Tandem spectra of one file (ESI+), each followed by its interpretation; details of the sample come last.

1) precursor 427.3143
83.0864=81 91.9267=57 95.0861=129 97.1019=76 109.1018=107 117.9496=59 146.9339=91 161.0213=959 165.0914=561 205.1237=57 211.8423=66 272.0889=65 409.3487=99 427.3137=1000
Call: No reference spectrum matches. No confident formula. Low-mass fragments fit 109.1018 C8H13+, 97.1019 C7H13+, 95.0861 C7H11+, 83.0864 C6H11+. It comes off at 11.1 min.

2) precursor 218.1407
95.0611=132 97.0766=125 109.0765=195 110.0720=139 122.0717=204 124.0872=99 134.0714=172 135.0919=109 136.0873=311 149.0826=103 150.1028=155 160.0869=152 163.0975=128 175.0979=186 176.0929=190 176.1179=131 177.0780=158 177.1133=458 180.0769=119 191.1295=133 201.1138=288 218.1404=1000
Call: Ion formula probably C11H16N5+. The call may need more than this one scan. Estimated probability 0.83. It comes off at 11.2 min.
Peak formulas, by exact mass: 95.0611 = C5H7N2+ | 97.0766 = C5H9N2+ | 109.0765 = C6H9N2+ | 110.0720 = C5H8N3+ | 122.0717 = C6H8N3+ loss of C5H8N2 | 124.0872 = C6H10N3+ loss of C5H6N2 | 134.0714 = C7H8N3+ loss of C4H8N2 | 135.0919 = C8H11N2+ loss of C3H5N3 | 136.0873 = C7H10N3+ loss of C4H6N2 | 149.0826 = C7H9N4+ loss of C4H7N | 150.1028 = C8H12N3+ loss of C3H4N2 | 160.0869 = C9H10N3+ loss of C2H6N2 | 163.0975 = C8H11N4+ loss of C3H5N | 175.0979 = C9H11N4+ loss of C2H5N | 176.0929 = C8H10N5+ loss of C3H6 | 176.1179 = C10H14N3+ loss of CH2N2 | 191.1295 = C10H15N4+ loss of HCN | 201.1138 = C11H13N4+ loss of NH3 | 218.1404 = C11H16N5+ precursor

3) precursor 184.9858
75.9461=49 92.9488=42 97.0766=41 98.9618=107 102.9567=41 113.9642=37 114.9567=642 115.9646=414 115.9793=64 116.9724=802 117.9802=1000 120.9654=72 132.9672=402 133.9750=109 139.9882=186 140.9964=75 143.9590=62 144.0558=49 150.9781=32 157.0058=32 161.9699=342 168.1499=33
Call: Likely inorganic or metal-containing ion. Estimated probability 0.80. It comes off at 11.2 min.

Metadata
Species: Mus musculus
Mass spectrometer: Q Exactive
Method: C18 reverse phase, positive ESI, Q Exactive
Health: healthy
Extract: methanol-water (4:1)
Treatment: iron-deficient diet
Time: day 96
Material: feces
Title: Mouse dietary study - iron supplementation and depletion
